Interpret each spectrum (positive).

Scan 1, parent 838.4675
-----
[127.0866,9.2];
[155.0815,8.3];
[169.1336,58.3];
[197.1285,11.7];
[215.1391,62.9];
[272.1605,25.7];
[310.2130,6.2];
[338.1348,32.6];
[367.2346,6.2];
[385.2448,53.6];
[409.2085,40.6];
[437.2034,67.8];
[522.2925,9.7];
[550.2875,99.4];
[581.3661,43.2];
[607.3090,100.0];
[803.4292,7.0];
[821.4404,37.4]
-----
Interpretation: Likely formula C38H60N8O12 ([M+NH4]+, ion C38H64N9O12+). Class: Polypeptides. Confidence 0.88. tR 8.6 min.
Assigned peaks: m/z 821.4404 C38H61N8O12+ (NH3 lost); m/z 803.4292 C38H59N8O11+ (H2O + NH3 lost); m/z 550.2875 C26H40N5O8+; m/z 522.2925 C25H40N5O7+; m/z 310.2130 C16H28N3O3+; m/z 272.1605 C12H22N3O4+; m/z 215.1391 C10H19N2O3+; m/z 197.1285 C10H17N2O2+; m/z 169.1336 C9H17N2O+; m/z 155.0815 C7H11N2O2+; m/z 127.0866 C6H11N2O+
Chance of each structure for C38H60N8O12 [M+NH4]+: CC(C)CC(NC(=O)C(NC(=O)C1CCCN1C(=O)C(CCC(=O)O)NC(=O)C1CCC(=O)N1)C(C)C)C(=O)NCC(=O)N1CCCC1C(=O)NC(C(=O)O)C(C)C (in silico), p=0.08; CCC(C)C(NC(=O)C(NC(=O)C1CCCN1C(=O)C(CCC(=O)O)NC(=O)C1CCC(=O)N1)C(C)C)C(=O)NCC(=O)N1CCCC1C(=O)NC(C(=O)O)C(C)C (in silico), p=0.05; something else, p=0.87

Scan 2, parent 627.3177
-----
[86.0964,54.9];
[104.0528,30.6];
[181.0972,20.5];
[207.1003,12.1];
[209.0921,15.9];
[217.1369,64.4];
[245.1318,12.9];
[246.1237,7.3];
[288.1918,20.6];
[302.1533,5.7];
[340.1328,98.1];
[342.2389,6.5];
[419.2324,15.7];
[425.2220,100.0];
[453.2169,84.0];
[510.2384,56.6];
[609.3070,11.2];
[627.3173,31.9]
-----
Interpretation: Likely formula C28H46N6O8S ([M+H]+, ion C28H47N6O8S+). Confidence 0.90. tR 8.6 min.
Assigned peaks: m/z 627.3173 C28H47N6O8S+ (precursor); m/z 609.3070 C28H45N6O7S+ (H2O lost); m/z 510.2384 C23H36N5O6S+ (C5H11NO2 lost); m/z 453.2169 C21H33N4O5S+ (C7H14N2O3 lost); m/z 425.2220 C20H33N4O4S+; m/z 342.2389 C17H32N3O4+; m/z 288.1918 C13H26N3O4+; m/z 246.1237 C13H16N3O2+; m/z 217.1369 C10H21N2OS+; m/z 209.0921 C10H13N2O3+; m/z 207.1003 C10H13N3O2+•; m/z 181.0972 C9H13N2O2+; m/z 104.0528 C4H10NS+; m/z 86.0964 C5H12N+

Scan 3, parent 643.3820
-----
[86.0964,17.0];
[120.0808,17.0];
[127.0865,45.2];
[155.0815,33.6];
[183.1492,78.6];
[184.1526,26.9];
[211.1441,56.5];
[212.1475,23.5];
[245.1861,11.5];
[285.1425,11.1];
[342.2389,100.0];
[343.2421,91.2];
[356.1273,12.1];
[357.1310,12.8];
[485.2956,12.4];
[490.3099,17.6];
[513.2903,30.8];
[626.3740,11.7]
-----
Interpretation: Tentatively CCC(C)C(NC(=O)C1CCCN1C(=O)C(Cc1ccccc1)NC(=O)C1CCCN1C(=O)CN)C(=O)NC(CC(C)C)C(=O)O or a related isomer (C33H50N6O7, [M+H]+). Class: Polypeptides. Confidence 0.51. tR 8.6 min.
Assigned peaks: m/z 490.3099 C21H42N6O7+•; m/z 485.2956 C23H41N4O7+ (C10H10N2 lost); m/z 357.1310 C16H17N6O4+; m/z 343.2421 C26H31+; m/z 342.2389 C17H32N3O4+; m/z 285.1425 C11H19N5O4+•; m/z 245.1861 C12H25N2O3+; m/z 211.1441 C11H19N2O2+; m/z 183.1492 C10H19N2O+; m/z 155.0815 C7H11N2O2+; m/z 127.0865 C6H11N2O+; m/z 120.0808 C8H10N+; m/z 86.0964 C5H12N+
Chance of each structure for C33H50N6O7 [M+H]+: CCC(C)C(NC(=O)C1CCCN1C(=O)C(Cc1ccccc1)NC(=O)C1CCCN1C(=O)CN)C(=O)NC(CC(C)C)C(=O)O, p=0.15; CCC(C)C(NC(=O)C(NC(=O)C1CCCN1C(=O)C(Cc1ccccc1)NC(=O)C1CCCN1C(=O)CN)C(C)CC)C(=O)O, p=0.08; CC(C)CC(NC(=O)C(CC(C)C)NC(=O)C1CCCN1C(=O)C(Cc1ccccc1)NC(=O)C1CCCN1C(=O)CN)C(=O)O (in silico), p=0.03; something else, p=0.74

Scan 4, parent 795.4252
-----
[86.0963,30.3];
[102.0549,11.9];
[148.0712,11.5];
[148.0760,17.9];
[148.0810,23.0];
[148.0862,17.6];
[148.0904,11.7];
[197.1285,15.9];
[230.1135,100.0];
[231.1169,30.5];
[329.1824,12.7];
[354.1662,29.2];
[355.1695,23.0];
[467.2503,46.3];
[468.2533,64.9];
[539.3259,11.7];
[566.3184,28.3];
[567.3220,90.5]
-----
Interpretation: Likely formula C36H58N8O12 ([M+H]+, ion C36H59N8O12+). Confidence 0.71. tR 8.6 min.
Assigned peaks: m/z 567.3220 C24H47N4O11+; m/z 566.3184 C27H44N5O8+; m/z 355.1695 C25H23O2+; m/z 230.1135 C9H16N3O4+; m/z 197.1285 C10H17N2O2+; m/z 102.0549 C4H8NO2+; m/z 86.0963 C5H12N+

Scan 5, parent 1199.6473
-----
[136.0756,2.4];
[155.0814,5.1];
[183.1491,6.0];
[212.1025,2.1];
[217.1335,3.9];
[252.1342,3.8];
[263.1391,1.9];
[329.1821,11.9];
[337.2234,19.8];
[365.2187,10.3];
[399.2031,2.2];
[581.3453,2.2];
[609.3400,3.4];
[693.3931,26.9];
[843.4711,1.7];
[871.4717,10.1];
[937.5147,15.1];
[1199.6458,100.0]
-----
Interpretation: Low-mass fragments fit 155.0814 C7H11N2O2+, 136.0756 C8H10NO+. No formula scored well. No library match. tR 8.7 min.

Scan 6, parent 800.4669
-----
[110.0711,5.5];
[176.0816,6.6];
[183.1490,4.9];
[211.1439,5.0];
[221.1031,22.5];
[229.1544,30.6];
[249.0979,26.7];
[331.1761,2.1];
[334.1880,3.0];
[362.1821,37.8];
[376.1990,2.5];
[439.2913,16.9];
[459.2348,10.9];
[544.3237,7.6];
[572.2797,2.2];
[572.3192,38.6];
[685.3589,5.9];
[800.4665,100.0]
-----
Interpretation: Likely formula C39H61N9O9 ([M+H]+, ion C39H62N9O9+). Confidence 0.80. tR 8.7 min.
Assigned peaks: m/z 800.4665 C39H62N9O9+ (precursor); m/z 685.3589 C37H47N7O6+•; m/z 572.3192 C28H42N7O6+; m/z 572.2797 C22H38N9O9+; m/z 459.2348 C22H31N6O5+; m/z 376.1990 C19H22N9+; m/z 362.1821 C17H24N5O4+; m/z 334.1880 C16H24N5O3+; m/z 331.1761 C17H23N4O3+; m/z 249.0979 C11H13N4O3+; m/z 229.1544 C11H21N2O3+; m/z 221.1031 C10H13N4O2+; m/z 211.1439 C11H19N2O2+; m/z 183.1490 C10H19N2O+; m/z 176.0816 C9H10N3O+; m/z 110.0711 C5H8N3+

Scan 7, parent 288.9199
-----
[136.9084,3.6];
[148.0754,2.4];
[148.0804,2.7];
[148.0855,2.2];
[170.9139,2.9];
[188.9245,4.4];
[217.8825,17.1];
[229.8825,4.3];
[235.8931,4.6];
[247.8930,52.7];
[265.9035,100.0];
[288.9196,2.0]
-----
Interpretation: Reads as inorganic or metal-containing ion. Confidence 0.80. tR 8.7 min.

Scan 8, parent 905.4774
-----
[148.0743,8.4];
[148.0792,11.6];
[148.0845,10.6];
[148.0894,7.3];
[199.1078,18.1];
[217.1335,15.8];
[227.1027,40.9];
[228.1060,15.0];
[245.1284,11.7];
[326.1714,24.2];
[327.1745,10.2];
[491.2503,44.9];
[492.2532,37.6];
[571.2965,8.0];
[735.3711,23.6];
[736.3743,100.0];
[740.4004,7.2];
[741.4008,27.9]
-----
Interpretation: Ion formula probably C46H65N8O11+. Confidence 0.73. tR 8.7 min.
Assigned peaks: m/z 736.3743 C33H52N8O11+•; m/z 492.2532 C33H34NO3+; m/z 245.1284 C14H17N2O2+; m/z 227.1027 C10H15N2O4+; m/z 217.1335 C13H17N2O+; m/z 199.1078 C9H15N2O3+
Chance of each structure for C46H64N8O11 [M+H]+: CC(NC(=O)C(N)C(C)C)C(=O)N1CCCC1C(=O)NC(Cc1ccccc1)C(=O)N1CCCC1C(=O)NC(CCC(=O)O)C(=O)NC(C(=O)NC(Cc1ccccc1)C(=O)O)C(C)C, p=0.14; something else, p=0.86

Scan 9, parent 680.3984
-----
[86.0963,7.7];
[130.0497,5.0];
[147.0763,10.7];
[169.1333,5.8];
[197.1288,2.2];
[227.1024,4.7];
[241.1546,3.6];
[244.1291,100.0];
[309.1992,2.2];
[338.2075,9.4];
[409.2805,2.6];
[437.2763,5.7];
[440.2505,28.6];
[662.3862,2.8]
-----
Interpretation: Low-mass fragments fit 169.1333 C9H17N2O+, 147.0763 C5H11N2O3+, 86.0963 C5H12N+. Ranked ion formulas (unconfirmed): C32H54N7O9+ (88% of fragment height). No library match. tR 8.7 min.

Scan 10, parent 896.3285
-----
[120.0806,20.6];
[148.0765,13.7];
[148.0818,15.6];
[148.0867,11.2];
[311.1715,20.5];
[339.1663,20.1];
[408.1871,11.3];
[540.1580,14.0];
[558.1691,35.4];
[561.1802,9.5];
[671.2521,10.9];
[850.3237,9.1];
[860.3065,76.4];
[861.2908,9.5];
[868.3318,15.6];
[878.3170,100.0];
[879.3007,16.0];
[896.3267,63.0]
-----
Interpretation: Precursor loses NH3 to 879.3007, H2O to 878.3170, CO to 868.3318, 2 H2O to 860.3065. Low-mass fragments fit 120.0806 C8H10N+. No formula scored well. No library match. tR 8.8 min.

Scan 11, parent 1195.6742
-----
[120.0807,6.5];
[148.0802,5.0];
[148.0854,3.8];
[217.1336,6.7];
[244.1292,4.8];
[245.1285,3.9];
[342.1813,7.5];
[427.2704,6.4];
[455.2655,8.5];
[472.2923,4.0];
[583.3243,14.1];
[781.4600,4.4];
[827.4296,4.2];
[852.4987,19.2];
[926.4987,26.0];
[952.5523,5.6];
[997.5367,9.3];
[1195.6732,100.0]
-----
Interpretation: Low-mass fragments fit 120.0807 C8H10N+. No formula scored well. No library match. tR 8.8 min.

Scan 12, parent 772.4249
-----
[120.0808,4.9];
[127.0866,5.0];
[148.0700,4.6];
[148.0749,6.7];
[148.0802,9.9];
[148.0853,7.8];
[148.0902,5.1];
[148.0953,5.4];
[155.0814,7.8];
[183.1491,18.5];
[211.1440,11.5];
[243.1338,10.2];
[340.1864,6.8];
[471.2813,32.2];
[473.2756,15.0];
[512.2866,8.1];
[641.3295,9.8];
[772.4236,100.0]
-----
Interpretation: Low-mass fragments fit 155.0814 C7H11N2O2+, 127.0866 C6H11N2O+, 120.0808 C8H10N+. No formula scored well. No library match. tR 8.8 min.

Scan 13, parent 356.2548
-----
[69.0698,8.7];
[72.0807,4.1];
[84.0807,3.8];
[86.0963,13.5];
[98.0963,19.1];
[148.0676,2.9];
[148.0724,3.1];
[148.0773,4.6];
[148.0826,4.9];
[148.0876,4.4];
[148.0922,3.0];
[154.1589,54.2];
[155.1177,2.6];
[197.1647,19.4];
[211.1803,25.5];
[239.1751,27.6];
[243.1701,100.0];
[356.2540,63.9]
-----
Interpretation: Likely formula C18H33N3O4 ([M+H]+, ion C18H34N3O4+). Class: Carboxylic acids and derivatives. Confidence 0.80. tR 8.8 min.
Assigned peaks: m/z 356.2540 C18H34N3O4+ (precursor); m/z 243.1701 C12H23N2O3+ (C6H11NO lost); m/z 239.1751 C13H23N2O2+ (C5H11NO2 lost); m/z 211.1803 C12H23N2O+ (C6H11NO3 lost); m/z 197.1647 C11H21N2O+ (C7H13NO3 lost); m/z 154.1589 C10H20N+; m/z 98.0963 C6H12N+; m/z 86.0963 C5H12N+; m/z 72.0807 C4H10N+; m/z 69.0698 C5H9+

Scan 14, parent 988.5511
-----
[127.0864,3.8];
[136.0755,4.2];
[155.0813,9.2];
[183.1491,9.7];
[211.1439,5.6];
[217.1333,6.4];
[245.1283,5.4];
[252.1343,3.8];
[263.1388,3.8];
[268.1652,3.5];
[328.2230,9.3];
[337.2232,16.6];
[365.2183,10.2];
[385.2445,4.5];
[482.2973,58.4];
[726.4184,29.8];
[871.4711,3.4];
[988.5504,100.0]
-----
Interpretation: Likely formula C51H73N9O11 ([M+H]+, ion C51H74N9O11+). Confidence 0.80. tR 8.8 min.
Assigned peaks: m/z 988.5504 C51H74N9O11+ (precursor); m/z 337.2232 C17H29N4O3+; m/z 328.2230 C16H30N3O4+; m/z 268.1652 C13H22N3O3+; m/z 263.1388 C14H19N2O3+; m/z 252.1343 C12H18N3O3+; m/z 245.1283 C14H17N2O2+; m/z 217.1333 C13H17N2O+; m/z 211.1439 C11H19N2O2+; m/z 183.1491 C10H19N2O+; m/z 155.0813 C7H11N2O2+; m/z 136.0755 C8H10NO+; m/z 127.0864 C6H11N2O+

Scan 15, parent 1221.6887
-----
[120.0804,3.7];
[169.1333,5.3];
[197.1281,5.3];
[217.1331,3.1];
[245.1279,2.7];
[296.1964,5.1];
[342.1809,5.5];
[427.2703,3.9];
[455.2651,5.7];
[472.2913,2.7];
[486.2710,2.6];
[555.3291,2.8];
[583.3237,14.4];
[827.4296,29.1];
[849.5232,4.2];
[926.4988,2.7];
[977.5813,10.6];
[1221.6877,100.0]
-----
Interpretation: Ion formula probably C60H93N12O15+. Confidence 0.51. tR 8.8 min.
Assigned peaks: m/z 1221.6877 C60H93N12O15+ (precursor); m/z 427.2703 C24H35N4O3+; m/z 342.1809 C19H24N3O3+; m/z 296.1964 C15H26N3O3+; m/z 245.1279 C14H17N2O2+; m/z 217.1331 C13H17N2O+; m/z 197.1281 C10H17N2O2+; m/z 169.1333 C9H17N2O+; m/z 120.0804 C8H10N+

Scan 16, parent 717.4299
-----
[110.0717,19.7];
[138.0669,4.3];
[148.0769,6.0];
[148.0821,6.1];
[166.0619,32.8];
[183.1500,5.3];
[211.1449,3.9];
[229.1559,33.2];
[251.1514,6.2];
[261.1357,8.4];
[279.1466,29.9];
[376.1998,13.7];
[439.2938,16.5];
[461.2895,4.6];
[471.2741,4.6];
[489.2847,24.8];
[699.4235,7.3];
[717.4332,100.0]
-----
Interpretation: No formula scored well. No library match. tR 8.9 min.

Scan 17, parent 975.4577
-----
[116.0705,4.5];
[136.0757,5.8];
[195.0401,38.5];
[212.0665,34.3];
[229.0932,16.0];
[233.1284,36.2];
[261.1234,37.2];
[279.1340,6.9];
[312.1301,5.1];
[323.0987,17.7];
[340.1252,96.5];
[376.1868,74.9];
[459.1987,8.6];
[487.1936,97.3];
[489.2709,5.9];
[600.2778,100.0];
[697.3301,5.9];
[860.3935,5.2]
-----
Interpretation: Ion formula probably C47H63N10O13+. Confidence 0.60. tR 8.9 min.
Assigned peaks: m/z 600.2778 C28H38N7O8+; m/z 312.1301 C12H18N5O5+; m/z 279.1340 C14H19N2O4+; m/z 261.1234 C14H17N2O3+; m/z 233.1284 C13H17N2O2+; m/z 229.0932 C8H13N4O4+; m/z 212.0665 C8H10N3O4+; m/z 195.0401 C8H7N2O4+; m/z 136.0757 C8H10NO+; m/z 116.0705 C5H10NO2+

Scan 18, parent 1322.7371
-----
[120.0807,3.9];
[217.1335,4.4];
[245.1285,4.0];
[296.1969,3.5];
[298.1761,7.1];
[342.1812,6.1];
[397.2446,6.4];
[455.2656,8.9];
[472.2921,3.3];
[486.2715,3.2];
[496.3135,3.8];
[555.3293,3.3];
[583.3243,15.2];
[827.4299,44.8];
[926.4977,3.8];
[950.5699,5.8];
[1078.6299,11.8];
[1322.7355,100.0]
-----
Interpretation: Low-mass fragments fit 120.0807 C8H10N+. No formula scored well. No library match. tR 9.0 min.

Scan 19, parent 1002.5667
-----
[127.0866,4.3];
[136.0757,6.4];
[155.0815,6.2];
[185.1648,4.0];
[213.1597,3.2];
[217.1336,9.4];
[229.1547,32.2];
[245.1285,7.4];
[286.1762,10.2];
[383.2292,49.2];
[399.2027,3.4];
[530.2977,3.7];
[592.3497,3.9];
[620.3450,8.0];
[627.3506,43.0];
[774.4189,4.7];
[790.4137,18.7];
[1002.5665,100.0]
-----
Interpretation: Ion formula probably C52H76N9O11+. Confidence 0.56. tR 9.0 min.
Assigned peaks: m/z 1002.5665 C52H76N9O11+ (precursor); m/z 286.1762 C13H24N3O4+; m/z 245.1285 C14H17N2O2+; m/z 229.1547 C11H21N2O3+; m/z 217.1336 C13H17N2O+; m/z 213.1597 C11H21N2O2+; m/z 185.1648 C10H21N2O+; m/z 155.0815 C7H11N2O2+; m/z 136.0757 C8H10NO+; m/z 127.0866 C6H11N2O+

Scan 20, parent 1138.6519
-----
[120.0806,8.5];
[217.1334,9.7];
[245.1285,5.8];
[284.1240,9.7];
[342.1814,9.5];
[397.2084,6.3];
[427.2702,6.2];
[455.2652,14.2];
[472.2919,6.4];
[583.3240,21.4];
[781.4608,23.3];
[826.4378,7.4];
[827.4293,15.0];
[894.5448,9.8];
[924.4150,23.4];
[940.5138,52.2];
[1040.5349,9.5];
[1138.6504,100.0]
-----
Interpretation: Low-mass fragments fit 120.0806 C8H10N+. No formula scored well. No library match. tR 9.0 min.

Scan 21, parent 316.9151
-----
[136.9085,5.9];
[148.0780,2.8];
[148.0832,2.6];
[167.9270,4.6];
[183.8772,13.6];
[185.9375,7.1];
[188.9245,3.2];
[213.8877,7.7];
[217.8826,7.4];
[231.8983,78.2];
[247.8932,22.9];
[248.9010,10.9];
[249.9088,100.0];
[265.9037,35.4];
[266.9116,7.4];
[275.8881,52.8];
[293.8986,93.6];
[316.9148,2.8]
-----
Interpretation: Reads as inorganic or metal-containing ion. Confidence 0.80. tR 9.0 min.

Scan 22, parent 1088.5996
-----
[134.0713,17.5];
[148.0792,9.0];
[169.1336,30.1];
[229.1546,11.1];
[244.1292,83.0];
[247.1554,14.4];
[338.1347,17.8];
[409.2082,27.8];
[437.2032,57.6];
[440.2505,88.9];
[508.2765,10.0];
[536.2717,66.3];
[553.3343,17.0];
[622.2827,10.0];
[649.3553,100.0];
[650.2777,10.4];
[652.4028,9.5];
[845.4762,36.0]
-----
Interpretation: Low-mass fragments fit 169.1336 C9H17N2O+, 134.0713 C7H8N3+. No formula scored well. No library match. tR 9.1 min.

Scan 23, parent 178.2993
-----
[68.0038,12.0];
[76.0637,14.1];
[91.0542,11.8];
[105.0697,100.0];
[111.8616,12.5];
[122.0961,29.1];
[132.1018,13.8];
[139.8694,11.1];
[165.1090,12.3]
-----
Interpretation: No formula scored well. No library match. tR 9.1 min.

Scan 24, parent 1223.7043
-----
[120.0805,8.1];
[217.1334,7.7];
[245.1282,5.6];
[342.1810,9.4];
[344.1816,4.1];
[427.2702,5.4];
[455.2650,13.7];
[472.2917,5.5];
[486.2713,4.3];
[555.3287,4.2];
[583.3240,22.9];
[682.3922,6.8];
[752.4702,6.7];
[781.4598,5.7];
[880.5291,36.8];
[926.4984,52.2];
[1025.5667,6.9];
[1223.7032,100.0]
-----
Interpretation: Ion formula probably C60H95N12O15+. Confidence 0.59. tR 9.1 min.
Assigned peaks: m/z 1223.7032 C60H95N12O15+ (precursor); m/z 427.2702 C24H35N4O3+; m/z 344.1816 C15H26N3O6+; m/z 342.1810 C19H24N3O3+; m/z 245.1282 C14H17N2O2+; m/z 217.1334 C13H17N2O+; m/z 120.0805 C8H10N+

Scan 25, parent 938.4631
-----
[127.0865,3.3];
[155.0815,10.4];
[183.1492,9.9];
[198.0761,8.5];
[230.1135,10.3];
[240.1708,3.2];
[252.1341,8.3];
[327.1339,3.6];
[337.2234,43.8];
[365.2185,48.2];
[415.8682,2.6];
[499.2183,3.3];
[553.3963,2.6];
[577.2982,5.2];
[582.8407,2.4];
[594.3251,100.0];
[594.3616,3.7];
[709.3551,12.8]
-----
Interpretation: Likely formula C45H63N9O13 ([M+H]+, ion C45H64N9O13+). Confidence 0.80. tR 9.2 min.
Assigned peaks: m/z 577.2982 C27H41N6O8+; m/z 337.2234 C17H29N4O3+; m/z 252.1341 C12H18N3O3+; m/z 230.1135 C9H16N3O4+; m/z 198.0761 C9H12NO4+; m/z 183.1492 C10H19N2O+; m/z 155.0815 C7H11N2O2+

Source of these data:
Sample origin: Escherichia coli
Instrument: Orbitrap Fusion Lumos
Preparation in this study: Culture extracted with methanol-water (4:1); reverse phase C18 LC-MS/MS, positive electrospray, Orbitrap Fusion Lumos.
Run details: treatment: untreated; extract: methanol-water (4:1); bile acid set: unconjugated (CD); strain: BL21(DE3); genotype: expressing Bifidobacterium bile salt hydrolase; method: C18 reverse phase, positive ESI, Orbitrap Fusion Lumos; material: bacterial culture
Study: Bile salt hydrolase (BSH) recombinant Escherichia coli treated with Cholic acid / Deoxycholic acid, and Taurocholic acid / Glyocholic acid
